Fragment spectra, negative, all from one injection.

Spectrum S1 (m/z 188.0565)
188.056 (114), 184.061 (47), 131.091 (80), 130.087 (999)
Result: The ion is C7H10NO5-. This scan alone may not settle the call. Some main peaks are unassigned, so the spectrum may be mixed.

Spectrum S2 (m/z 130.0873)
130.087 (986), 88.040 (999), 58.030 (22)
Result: Ion C6H12NO2-, likely [M-H]- of C6H13NO2; structure open. This scan alone may not settle the call.
Peaks:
m/z 88.040 C3H6NO2- (loss of C3H6)
m/z 130.087 C6H12NO2- (precursor)

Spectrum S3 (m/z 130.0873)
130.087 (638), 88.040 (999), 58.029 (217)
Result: Ion C6H12NO2-, likely [M-H]- of C6H13NO2; structure open. Likely class: Carboxylic acids and derivatives.
Peaks:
m/z 58.029 C2H4NO- (loss of C4H8O)
m/z 88.040 C3H6NO2- (loss of C3H6)
m/z 130.087 C6H12NO2- (precursor)
Ranked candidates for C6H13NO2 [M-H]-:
Leucine, CC(C)CC(N)C(=O)O, p=16%
2-(propan-2-ylamino)propanoic acid, CC(C)NC(C)C(=O)O, p=10%
something else, p=74%

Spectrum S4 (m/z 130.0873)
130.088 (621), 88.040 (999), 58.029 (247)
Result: Ion C6H12NO2-, likely [M-H]- of C6H13NO2; structure open. Likely class: Carboxylic acids and derivatives.
Peaks:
m/z 58.029 C2H4NO- (loss of C4H8O)
m/z 88.040 C3H6NO2- (loss of C3H6)
m/z 130.088 C6H12NO2- (precursor)
Ranked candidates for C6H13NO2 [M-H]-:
Leucine, CC(C)CC(N)C(=O)O, p=16%
2-(propan-2-ylamino)propanoic acid, CC(C)NC(C)C(=O)O, p=10%
something else, p=74%

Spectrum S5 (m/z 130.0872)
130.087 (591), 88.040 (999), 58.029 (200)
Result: Ion C6H12NO2-, likely [M-H]- of C6H13NO2; structure open. Likely class: Carboxylic acids and derivatives.
Peaks:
m/z 58.029 C2H4NO- (loss of C4H8O)
m/z 88.040 C3H6NO2- (loss of C3H6)
m/z 130.087 C6H12NO2- (precursor)
Ranked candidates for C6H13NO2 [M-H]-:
Leucine, CC(C)CC(N)C(=O)O, p=16%
2-(propan-2-ylamino)propanoic acid, CC(C)NC(C)C(=O)O, p=10%
something else, p=74%

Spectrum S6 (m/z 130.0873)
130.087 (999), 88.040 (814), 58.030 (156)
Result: Ion C6H12NO2-, likely [M-H]- of C6H13NO2; structure open. Likely class: Carboxylic acids and derivatives.
Peaks:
m/z 58.030 C2H4NO- (loss of C4H8O)
m/z 88.040 C3H6NO2- (loss of C3H6)
m/z 130.087 C6H12NO2- (precursor)
Ranked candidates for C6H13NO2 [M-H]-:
Leucine, CC(C)CC(N)C(=O)O, p=16%
2-(propan-2-ylamino)propanoic acid, CC(C)NC(C)C(=O)O, p=10%
something else, p=74%

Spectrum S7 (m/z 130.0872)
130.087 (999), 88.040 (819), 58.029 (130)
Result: Ion C6H12NO2-, likely [M-H]- of C6H13NO2; structure open. Likely class: Carboxylic acids and derivatives.
Peaks:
m/z 58.029 C2H4NO- (loss of C4H8O)
m/z 88.040 C3H6NO2- (loss of C3H6)
m/z 130.087 C6H12NO2- (precursor)
Ranked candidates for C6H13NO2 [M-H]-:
Leucine, CC(C)CC(N)C(=O)O, p=16%
2-(propan-2-ylamino)propanoic acid, CC(C)NC(C)C(=O)O, p=10%
something else, p=74%

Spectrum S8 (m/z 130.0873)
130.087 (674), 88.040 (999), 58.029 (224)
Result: Ion C6H12NO2-, likely [M-H]- of C6H13NO2; structure open.
Peaks:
m/z 58.029 C2H4NO- (loss of C4H8O)
m/z 88.040 C3H6NO2- (loss of C3H6)
m/z 130.087 C6H12NO2- (precursor)
Ranked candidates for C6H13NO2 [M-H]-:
Leucine, CC(C)CC(N)C(=O)O, p=16%
2-(propan-2-ylamino)propanoic acid, CC(C)NC(C)C(=O)O, p=10%
something else, p=74%
